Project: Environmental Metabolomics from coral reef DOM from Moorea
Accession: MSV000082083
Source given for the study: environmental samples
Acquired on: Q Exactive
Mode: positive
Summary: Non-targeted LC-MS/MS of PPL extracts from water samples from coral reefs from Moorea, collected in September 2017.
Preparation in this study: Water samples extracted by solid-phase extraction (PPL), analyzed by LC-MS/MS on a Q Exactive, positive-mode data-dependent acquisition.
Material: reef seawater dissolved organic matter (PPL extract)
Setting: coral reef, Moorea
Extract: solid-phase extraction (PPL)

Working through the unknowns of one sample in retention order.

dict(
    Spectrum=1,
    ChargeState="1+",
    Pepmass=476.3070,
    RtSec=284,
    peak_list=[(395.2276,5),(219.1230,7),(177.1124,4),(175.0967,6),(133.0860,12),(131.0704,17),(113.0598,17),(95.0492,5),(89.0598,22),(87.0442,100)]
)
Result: Likely decaethylene glycol, OCCOCCOCCOCCOCCOCCOCCOCCOCCOCCO (C20H42O11, [M+NH4]+).
Possible structures for C20H42O11 [M+NH4]+ (probability): decaethylene glycol, OCCOCCOCCOCCOCCOCCOCCOCCOCCOCCO, p=0.73 | COC(COCCOCCOCCOCCOCCOCCOCCOCCO)OC, p=0.03 | not listed, p=0.24
Peak formulas, by exact mass: 87.0442 C4H7O2+ | 89.0598 C4H9O2+ (piece *CCOCCO) | 95.0492 C6H7O+ | 113.0598 C6H9O2+ | 131.0704 C6H11O3+ | 133.0860 C6H13O3+ (piece *CCOCCOCCO) | 175.0967 C8H15O4+ | 177.1124 C8H17O4+ (piece *CCOCCOCCOCCO) | 219.1230 C10H19O5+ | 395.2276 C18H35O9+ (C2H11NO2 lost)

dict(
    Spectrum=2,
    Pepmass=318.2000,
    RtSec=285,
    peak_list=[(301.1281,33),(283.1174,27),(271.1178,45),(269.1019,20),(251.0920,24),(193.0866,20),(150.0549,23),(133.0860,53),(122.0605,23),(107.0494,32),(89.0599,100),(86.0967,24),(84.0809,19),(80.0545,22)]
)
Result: Small ions: 133.0860 C6H13O3+, 107.0494 C7H7O+, 89.0599 C4H9O2+, 86.0967 C5H12N+, 84.0809 C5H10N+. Commonly read as 133.0860 (polyethylene glycol unit), 89.0599 (polyethylene glycol unit), 86.0967 (leucine or isoleucine immonium), though other structures fit. No confident formula. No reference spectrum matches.

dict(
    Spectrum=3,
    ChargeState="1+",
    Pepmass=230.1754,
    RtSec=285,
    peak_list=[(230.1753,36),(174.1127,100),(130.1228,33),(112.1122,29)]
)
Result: Likely Icaridin, CCC(C)OC(=O)N1CCCCC1CCO (C12H23NO3, [M+H]+).
Possible structures for C12H23NO3 [M+H]+ (probability): Icaridin, CCC(C)OC(=O)N1CCCCC1CCO, p=0.81 | not listed, p=0.19
Peak formulas, by exact mass: 112.1122 C7H14N+ (C5H10O3 lost) | 130.1228 C7H16NO+ (piece *N1CCCCC1CCO) | 174.1127 C8H16NO3+ (piece *OC(=O)N1CCCCC1CCO) | 230.1753 precursor
